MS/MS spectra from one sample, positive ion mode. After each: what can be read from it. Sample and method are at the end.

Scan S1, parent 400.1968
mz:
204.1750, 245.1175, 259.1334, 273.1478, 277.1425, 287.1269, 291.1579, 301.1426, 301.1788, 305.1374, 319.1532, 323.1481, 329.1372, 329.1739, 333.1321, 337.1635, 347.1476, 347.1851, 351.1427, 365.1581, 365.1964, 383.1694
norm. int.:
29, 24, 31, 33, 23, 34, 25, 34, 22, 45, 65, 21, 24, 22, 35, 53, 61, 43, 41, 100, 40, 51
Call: Ion formula C19H30NO8+; adduct and structure open. It comes off at 392 s.

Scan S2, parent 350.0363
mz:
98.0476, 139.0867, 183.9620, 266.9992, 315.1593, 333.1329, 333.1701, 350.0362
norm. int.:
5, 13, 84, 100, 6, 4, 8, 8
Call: Reads as siloxane background ion. Confidence 0.95. It comes off at 394 s.

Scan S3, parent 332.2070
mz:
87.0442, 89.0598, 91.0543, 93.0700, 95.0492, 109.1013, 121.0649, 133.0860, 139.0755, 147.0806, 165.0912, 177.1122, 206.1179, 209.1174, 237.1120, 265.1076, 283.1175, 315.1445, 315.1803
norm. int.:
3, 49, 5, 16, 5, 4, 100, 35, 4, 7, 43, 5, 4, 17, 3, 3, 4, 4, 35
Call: [M+NH4]+ of C16H26O6, probably 2-[2-[2-[2-(2-phenoxyethoxy)ethoxy]ethoxy]ethoxy]ethanol, OCCOCCOCCOCCOCCOc1ccccc1. Likely class: Phenol ethers. Confidence 0.75. It comes off at 394 s.
Possible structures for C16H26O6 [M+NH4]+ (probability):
2-[2-[2-[2-(2-phenoxyethoxy)ethoxy]ethoxy]ethoxy]ethanol, OCCOCCOCCOCCOCCOc1ccccc1: 0.75
something else: 0.25
Peaks:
89.0598 = C4H9O2+
91.0543 = C7H7+
93.0700 = C7H9+
95.0492 = C6H7O+
109.1013 = C8H13+
121.0649 = C8H9O+
133.0860 = C6H13O3+
147.0806 = C10H11O+
165.0912 = C10H13O2+
177.1122 = C8H17O4+
315.1803 = C16H27O6+ loss of NH3

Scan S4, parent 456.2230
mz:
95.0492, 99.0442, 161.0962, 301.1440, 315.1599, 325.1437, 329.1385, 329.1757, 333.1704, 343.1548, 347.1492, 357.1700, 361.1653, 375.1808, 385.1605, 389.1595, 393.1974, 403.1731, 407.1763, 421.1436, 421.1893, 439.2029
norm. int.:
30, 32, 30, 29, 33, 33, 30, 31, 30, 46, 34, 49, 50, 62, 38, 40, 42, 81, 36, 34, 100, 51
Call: Ion C22H34NO9+, likely [M+NH4]+ of C22H30O9; structure open. Confidence 0.97. It comes off at 399 s.
Peaks:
95.0492 = C6H7O+
99.0442 = C5H7O2+
161.0962 = C11H13O+
315.1599 = C19H23O4+
325.1437 = C20H21O4+
329.1385 = C19H21O5+
329.1757 = C20H25O4+
333.1704 = C19H25O5+
343.1548 = C20H23O5+
347.1492 = C19H23O6+
357.1700 = C21H25O5+ loss of CH9NO4
361.1653 = C20H25O6+ loss of C2H9NO3
375.1808 = C21H27O6+ loss of CH7NO3
389.1595 = C21H25O7+ loss of CH9NO2

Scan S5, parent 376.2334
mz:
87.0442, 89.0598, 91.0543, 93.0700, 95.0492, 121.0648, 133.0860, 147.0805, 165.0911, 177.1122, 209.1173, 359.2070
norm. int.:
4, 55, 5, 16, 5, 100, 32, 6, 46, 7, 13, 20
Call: [M+NH4]+ of C18H30O7, probably OCCOCCOCCOCCOCCOCCOc1ccccc1. Likely class: Phenol ethers. Confidence 0.78. It comes off at 399 s.
Possible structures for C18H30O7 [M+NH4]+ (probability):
OCCOCCOCCOCCOCCOCCOc1ccccc1: 0.78
something else: 0.22
Peaks:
89.0598 = C4H9O2+
91.0543 = C7H7+
93.0700 = C7H9+
95.0492 = C6H7O+
121.0648 = C8H9O+
133.0860 = C6H13O3+
147.0805 = C10H11O+
165.0911 = C10H13O2+
177.1122 = C8H17O4+
359.2070 = C18H31O7+ loss of NH3

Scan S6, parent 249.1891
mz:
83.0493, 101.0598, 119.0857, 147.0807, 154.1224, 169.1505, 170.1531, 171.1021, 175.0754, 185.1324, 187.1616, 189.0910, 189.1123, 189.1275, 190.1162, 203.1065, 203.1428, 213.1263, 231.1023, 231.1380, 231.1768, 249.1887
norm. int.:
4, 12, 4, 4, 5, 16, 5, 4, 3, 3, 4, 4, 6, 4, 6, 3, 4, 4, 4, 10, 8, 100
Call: Ion formula probably C12H26NO4+. The selected precursor is its M+1 isotope peak. It comes off at 401 s.

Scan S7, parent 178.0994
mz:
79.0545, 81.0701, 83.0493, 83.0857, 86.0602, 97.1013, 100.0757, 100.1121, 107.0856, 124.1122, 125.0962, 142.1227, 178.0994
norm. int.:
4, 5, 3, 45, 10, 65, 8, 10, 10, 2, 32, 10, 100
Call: Tentatively 8-chlorooctanamide, NC(=O)CCCCCCCCl (C8H16ClNO, [M+H]+). Likely class: Fatty Acyls. Confidence 0.64. It comes off at 402 s.
Possible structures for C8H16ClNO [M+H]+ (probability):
8-chlorooctanamide, NC(=O)CCCCCCCCl: 0.64
something else: 0.36
Peaks:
79.0545 = C6H7+ loss of C2H10ClNO
81.0701 = C6H9+ loss of C2H8ClNO
83.0857 = C6H11+ loss of C2H6ClNO
86.0602 = C4H8NO+ loss of C4H9Cl
97.1013 = C7H13+ loss of CH4ClNO
100.0757 = C5H10NO+ loss of C3H7Cl
100.1121 = C6H14N+ loss of C2H3ClO
142.1227 = C8H16NO+ loss of HCl
178.0994 = C8H17ClNO+ (precursor)

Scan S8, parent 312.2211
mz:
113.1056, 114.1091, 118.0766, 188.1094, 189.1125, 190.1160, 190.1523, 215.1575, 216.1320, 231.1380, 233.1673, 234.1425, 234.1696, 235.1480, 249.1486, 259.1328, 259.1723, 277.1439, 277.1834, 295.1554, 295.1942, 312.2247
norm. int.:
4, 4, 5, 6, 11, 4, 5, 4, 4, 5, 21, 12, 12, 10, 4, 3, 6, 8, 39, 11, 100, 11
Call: Mass differences fit NH3 to 295.1942, H2O + NH3 to 277.1834. It comes off at 402 s.

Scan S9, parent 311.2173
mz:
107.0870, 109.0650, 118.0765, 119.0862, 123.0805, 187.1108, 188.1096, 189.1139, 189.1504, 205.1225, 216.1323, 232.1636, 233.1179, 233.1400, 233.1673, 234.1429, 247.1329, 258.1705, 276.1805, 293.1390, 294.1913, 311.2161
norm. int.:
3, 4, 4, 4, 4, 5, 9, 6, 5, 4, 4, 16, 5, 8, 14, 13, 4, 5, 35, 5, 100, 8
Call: Mass differences fit NH3 to 294.1913, H2O + NH3 to 276.1805. Ranked ion formulas (unconfirmed): C13H31N2O6+, score 0.28. It comes off at 403 s.

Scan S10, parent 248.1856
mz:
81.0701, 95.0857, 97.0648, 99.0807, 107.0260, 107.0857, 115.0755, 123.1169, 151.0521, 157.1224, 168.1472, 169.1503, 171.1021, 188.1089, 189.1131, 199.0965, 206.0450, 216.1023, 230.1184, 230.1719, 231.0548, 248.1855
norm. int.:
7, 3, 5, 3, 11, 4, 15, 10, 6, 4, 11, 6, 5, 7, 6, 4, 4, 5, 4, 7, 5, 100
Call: Ion formula probably C12H26NO4+. It comes off at 403 s.

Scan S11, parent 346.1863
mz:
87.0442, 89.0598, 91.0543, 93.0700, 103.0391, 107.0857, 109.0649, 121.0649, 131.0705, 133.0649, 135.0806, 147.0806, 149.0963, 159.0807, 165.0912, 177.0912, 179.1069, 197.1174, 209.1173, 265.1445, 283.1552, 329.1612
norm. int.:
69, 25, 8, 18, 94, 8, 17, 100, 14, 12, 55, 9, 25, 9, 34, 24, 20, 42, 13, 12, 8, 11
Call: [M+NH4]+ of C16H24O7; a weak lead is O=C(O)COCCOCCOCCOCCOc1ccccc1 or something close to it. Confidence 0.50. It comes off at 403 s.
Possible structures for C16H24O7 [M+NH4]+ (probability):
O=C(O)COCCOCCOCCOCCOc1ccccc1: 0.22
something else: 0.78
Peaks:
87.0442 = C4H7O2+
89.0598 = C4H9O2+
91.0543 = C7H7+
93.0700 = C7H9+
103.0391 = C4H7O3+
107.0857 = C8H11+
109.0649 = C7H9O+
121.0649 = C8H9O+
131.0705 = C6H11O3+
133.0649 = C9H9O+
135.0806 = C9H11O+
147.0806 = C10H11O+
149.0963 = C10H13O+
159.0807 = C11H11O+
165.0912 = C10H13O2+
177.0912 = C11H13O2+
179.1069 = C11H15O2+
197.1174 = C11H17O3+
209.1173 = C12H17O3+
265.1445 = C15H21O4+ loss of CH7NO3
283.1552 = C15H23O5+ loss of CH5NO2

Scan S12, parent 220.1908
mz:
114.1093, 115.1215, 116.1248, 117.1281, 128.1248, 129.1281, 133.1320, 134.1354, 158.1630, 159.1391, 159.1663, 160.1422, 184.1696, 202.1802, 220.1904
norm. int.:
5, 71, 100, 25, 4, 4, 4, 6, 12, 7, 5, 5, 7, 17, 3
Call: Ion formula probably C11H26NO3+. Another ion of the same compound would help confirm this. Much of the strong signal is not assigned to this ion. It comes off at 406 s.

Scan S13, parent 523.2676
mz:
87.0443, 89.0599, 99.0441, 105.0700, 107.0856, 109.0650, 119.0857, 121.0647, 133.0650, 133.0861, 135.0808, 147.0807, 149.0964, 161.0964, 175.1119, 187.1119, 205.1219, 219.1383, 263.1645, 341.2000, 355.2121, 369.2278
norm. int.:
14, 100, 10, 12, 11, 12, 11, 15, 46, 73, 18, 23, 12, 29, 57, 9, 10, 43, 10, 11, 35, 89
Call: Small ions: 149.0964 C10H13O+, 135.0808 C9H11O+, 133.0861 C6H13O3+, 121.0647 C8H9O+, 119.0857 C9H11+, 109.0650 C7H9O+, 107.0856 C8H11+, 105.0700 C8H9+, 99.0441 C5H7O2+, 89.0599 C4H9O2+, 87.0443 C4H7O2+. Possible markers: 133.0861 (polyethylene glycol unit), 89.0599 (polyethylene glycol unit). Ranked ion formulas (unconfirmed): C31H39O7+, score 0.18. It comes off at 406 s.

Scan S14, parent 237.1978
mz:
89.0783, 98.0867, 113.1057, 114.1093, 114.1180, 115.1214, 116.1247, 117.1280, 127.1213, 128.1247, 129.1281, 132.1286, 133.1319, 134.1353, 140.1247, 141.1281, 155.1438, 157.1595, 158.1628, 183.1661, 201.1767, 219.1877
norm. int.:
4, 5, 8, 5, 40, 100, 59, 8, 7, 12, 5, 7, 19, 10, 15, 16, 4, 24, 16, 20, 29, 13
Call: Mass differences fit H2O to 219.1877, 2 H2O to 201.1767, 3 H2O to 183.1661. Small ions: 141.1281 C9H17O+. It comes off at 408 s.

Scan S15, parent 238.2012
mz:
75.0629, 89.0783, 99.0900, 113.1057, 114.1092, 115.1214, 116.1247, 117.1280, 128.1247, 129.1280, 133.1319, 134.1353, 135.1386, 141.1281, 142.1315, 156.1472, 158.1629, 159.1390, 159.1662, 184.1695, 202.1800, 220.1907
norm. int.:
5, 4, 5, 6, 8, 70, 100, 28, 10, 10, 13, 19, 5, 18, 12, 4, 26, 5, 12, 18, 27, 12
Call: Ion formula C11H28NO4+; adduct and structure open. A better scan would help confirm this. Much of the strong signal is not assigned to this ion. It comes off at 409 s.

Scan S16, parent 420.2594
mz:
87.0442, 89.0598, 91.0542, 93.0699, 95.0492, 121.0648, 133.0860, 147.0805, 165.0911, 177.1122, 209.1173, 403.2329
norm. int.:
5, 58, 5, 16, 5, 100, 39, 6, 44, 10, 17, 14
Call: [M+NH4]+ of C20H34O8, probably OCCOCCOCCOCCOCCOCCOCCOc1ccccc1. Likely class: Phenol ethers. Confidence 0.78. It comes off at 410 s.
Possible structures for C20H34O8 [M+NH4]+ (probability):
OCCOCCOCCOCCOCCOCCOCCOc1ccccc1: 0.78
something else: 0.22
Peaks:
87.0442 = C4H7O2+
89.0598 = C4H9O2+
91.0542 = C7H7+
93.0699 = C7H9+
95.0492 = C6H7O+
121.0648 = C8H9O+
133.0860 = C6H13O3+
147.0805 = C10H11O+
165.0911 = C10H13O2+
177.1122 = C8H17O4+
209.1173 = C12H17O3+
403.2329 = C20H35O8+ loss of NH3

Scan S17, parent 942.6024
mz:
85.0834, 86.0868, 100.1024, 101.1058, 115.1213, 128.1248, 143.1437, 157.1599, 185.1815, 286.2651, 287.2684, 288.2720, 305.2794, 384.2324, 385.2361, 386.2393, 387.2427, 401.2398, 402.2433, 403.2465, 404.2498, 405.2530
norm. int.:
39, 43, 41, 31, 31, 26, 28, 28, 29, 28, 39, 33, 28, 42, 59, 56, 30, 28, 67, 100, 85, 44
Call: Small ions: 143.1437 C9H19O+. It comes off at 413 s.

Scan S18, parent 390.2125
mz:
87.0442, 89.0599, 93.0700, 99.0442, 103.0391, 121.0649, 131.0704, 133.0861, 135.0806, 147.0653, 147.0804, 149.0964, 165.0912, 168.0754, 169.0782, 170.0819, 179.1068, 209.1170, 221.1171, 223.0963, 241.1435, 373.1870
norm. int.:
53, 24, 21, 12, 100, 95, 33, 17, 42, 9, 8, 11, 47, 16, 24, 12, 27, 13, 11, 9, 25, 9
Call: Tentatively O=C(O)COCCOCCOCCOCCOCCOc1ccccc1 (C18H28O8, [M+NH4]+). Confidence 0.53. It comes off at 414 s.
Possible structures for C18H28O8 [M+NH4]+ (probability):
O=C(O)COCCOCCOCCOCCOCCOc1ccccc1: 0.53
something else: 0.47
Peaks:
87.0442 = C4H7O2+
89.0599 = C4H9O2+
93.0700 = C7H9+
99.0442 = C5H7O2+
103.0391 = C4H7O3+
121.0649 = C8H9O+
131.0704 = C6H11O3+
133.0861 = C6H13O3+
135.0806 = C9H11O+
147.0653 = C6H11O4+
147.0804 = C10H11O+
149.0964 = C10H13O+
165.0912 = C10H13O2+
170.0819 = C8H12NO3+
179.1068 = C11H15O2+
209.1170 = C12H17O3+
241.1435 = C13H21O4+
373.1870 = C18H29O8+ loss of NH3

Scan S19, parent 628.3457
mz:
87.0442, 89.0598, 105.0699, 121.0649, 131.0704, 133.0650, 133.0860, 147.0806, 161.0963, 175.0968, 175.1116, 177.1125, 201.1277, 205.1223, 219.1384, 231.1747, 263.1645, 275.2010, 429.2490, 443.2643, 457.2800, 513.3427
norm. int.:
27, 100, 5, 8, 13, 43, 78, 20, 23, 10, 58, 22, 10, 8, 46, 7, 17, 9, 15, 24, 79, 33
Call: Small ions: 133.0860 C6H13O3+, 131.0704 C6H11O3+, 121.0649 C8H9O+, 105.0699 C8H9+, 89.0598 C4H9O2+, 87.0442 C4H7O2+. Possible markers: 133.0860 (polyethylene glycol unit), 89.0598 (polyethylene glycol unit). Ranked ion formulas (unconfirmed): C28H55NO12P+, score 0.36; C33H51NNaO9+, score 0.12. It comes off at 415 s.

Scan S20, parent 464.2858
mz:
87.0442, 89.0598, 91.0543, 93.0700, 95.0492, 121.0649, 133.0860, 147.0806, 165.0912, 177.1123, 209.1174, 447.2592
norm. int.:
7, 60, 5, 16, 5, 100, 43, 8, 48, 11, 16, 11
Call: Tentatively OCCOCCOCCOCCOCCOCCOCCOCCOc1ccccc1 (C22H38O9, [M+NH4]+). Likely class: Phenol ethers. Confidence 0.68. It comes off at 417 s.
Possible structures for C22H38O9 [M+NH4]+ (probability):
OCCOCCOCCOCCOCCOCCOCCOCCOc1ccccc1: 0.68
something else: 0.32
Peaks:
87.0442 = C4H7O2+
89.0598 = C4H9O2+
91.0543 = C7H7+
93.0700 = C7H9+
95.0492 = C6H7O+
121.0649 = C8H9O+
133.0860 = C6H13O3+
147.0806 = C10H11O+
165.0912 = C10H13O2+
177.1123 = C8H17O4+
209.1174 = C12H17O3+
447.2592 = C22H39O9+ loss of NH3

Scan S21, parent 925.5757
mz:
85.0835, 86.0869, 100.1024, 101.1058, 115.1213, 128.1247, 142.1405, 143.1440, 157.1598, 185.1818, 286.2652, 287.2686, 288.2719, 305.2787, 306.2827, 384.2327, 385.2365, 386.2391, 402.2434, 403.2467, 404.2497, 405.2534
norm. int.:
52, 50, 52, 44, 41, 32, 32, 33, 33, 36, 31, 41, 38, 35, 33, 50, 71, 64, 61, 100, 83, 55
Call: Unknown. It comes off at 418 s.

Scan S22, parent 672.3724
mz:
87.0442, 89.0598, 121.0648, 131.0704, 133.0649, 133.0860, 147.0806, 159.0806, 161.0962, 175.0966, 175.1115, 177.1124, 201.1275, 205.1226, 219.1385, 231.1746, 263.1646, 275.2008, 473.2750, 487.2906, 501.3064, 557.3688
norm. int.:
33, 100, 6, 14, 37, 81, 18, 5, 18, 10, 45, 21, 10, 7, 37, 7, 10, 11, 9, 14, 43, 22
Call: Small ions: 133.0860 C6H13O3+, 131.0704 C6H11O3+, 121.0648 C8H9O+, 89.0598 C4H9O2+, 87.0442 C4H7O2+. Possible markers: 133.0860 (polyethylene glycol unit), 89.0598 (polyethylene glycol unit). Ranked ion formulas (unconfirmed): C30H59NO13P+, score 0.41; C35H55NNaO10+, score 0.09. It comes off at 420 s.

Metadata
Source given for the study: environmental samples
Acquired on: Q Exactive
Study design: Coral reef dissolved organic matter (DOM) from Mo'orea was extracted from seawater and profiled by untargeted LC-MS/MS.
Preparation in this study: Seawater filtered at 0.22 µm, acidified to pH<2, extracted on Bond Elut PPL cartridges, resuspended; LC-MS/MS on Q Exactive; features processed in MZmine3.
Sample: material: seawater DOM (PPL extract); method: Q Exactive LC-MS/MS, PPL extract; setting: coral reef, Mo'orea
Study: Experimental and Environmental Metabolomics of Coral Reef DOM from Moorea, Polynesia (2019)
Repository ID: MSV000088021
